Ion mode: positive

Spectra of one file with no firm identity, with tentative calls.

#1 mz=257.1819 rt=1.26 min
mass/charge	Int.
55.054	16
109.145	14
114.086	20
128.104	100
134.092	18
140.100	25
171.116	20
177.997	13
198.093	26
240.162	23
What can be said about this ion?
Low-mass fragments fit 55.054 C4H7+.

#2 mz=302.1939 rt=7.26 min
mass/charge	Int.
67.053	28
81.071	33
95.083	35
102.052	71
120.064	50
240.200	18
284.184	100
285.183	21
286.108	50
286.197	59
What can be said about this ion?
Ion formula probably C18H25N2O2+. What was isolated is the M+1 isotope of that ion.

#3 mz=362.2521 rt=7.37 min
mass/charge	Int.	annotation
56.056	11
88.038	25	C3H6NO2+
106.048	32	C3H8NO3+
120.066	20
123.114	12
256.140	11
326.229	100	C18H32NO4+
327.237	31
344.236	40
347.174	14
Which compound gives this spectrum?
Ion C18H36NO6+, likely [M+H]+ of C18H35NO6; structure open. Estimated probability 0.76.
Ranked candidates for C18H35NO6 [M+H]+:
- 0.14 Broussonetine F, O=C(CCCCO)CCCCCCCC(O)C1NC(CO)C(O)C1O
- 0.11 Broussonetine E, O=C(CCCO)CCCCCCCCC(O)C1NC(CO)C(O)C1O
- 0.05 CCCCCCCCCCCC(=O)NC1C(O)OC(CO)C(O)C1O
- 0.70 other

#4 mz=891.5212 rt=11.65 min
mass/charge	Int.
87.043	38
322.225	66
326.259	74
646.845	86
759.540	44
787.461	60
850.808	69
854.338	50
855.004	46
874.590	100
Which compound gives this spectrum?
Low-mass fragments fit 87.043 C4H7O2+.
